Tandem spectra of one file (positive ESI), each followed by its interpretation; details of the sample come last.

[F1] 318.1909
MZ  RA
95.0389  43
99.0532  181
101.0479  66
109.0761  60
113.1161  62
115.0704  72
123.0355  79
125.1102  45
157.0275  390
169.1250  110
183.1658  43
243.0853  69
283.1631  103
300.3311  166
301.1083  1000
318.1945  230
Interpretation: Composition C15H28NO6+; not identified further. This scan alone may not settle the call. Some main peaks are unassigned, so the spectrum may be mixed. Eluted at 12.9 min.

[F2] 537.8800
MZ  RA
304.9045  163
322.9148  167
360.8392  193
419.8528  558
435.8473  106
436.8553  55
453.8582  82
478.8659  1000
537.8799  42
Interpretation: Reads as inorganic or metal-containing ion. Confidence 0.80. Eluted at 12.9 min.

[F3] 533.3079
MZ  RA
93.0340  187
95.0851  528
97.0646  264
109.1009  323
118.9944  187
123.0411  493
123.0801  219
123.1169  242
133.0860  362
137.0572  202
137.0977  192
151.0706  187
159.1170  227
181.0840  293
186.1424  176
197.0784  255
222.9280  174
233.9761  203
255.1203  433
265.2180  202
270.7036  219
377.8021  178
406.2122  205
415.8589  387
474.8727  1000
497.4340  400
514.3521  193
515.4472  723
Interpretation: Ion formula probably C28H46NaO8+. Eluted at 13.0 min.

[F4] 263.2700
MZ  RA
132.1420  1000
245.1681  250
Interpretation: Ion formula probably C14H35N2O2+. This scan alone may not settle the call. Some main peaks are unassigned, so the spectrum may be mixed. Eluted at 13.0 min.

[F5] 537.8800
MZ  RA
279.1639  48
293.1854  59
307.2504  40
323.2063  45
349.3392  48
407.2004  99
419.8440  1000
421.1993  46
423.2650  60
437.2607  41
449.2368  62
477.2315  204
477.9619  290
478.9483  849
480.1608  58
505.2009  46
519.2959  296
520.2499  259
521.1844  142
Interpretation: Reads as inorganic or metal-containing ion. This scan alone may not settle the call. Confidence 0.78. Eluted at 13.0 min.

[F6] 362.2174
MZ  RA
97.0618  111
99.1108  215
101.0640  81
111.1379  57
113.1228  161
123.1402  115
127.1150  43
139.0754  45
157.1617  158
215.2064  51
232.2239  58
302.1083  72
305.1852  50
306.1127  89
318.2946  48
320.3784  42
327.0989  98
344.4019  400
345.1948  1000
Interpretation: Composition C17H32NO7+; not identified further. This scan alone may not settle the call. Eluted at 12.9 min.

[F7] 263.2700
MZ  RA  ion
104.9922  87
132.1384  1000  C7H18NO+
245.1534  66
Interpretation: Ion formula probably C14H35N2O2+. Confidence 0.74. Eluted at 13.0 min.

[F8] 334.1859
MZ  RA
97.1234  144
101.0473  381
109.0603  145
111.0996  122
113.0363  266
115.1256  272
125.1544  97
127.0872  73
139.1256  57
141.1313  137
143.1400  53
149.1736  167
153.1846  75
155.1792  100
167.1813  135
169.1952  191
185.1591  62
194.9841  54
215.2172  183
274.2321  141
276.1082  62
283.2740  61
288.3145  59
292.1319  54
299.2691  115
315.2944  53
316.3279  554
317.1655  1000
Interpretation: No annotation. Eluted at 12.9 min.

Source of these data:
Sample origin: Homo sapiens
MS platform: LTQ Velos ETD
Sample metadata: method: LC-MS/MS lipidomics, positive mode; clinical group: undiagnosed disease network participant (proband or relative); material: blood plasma
Data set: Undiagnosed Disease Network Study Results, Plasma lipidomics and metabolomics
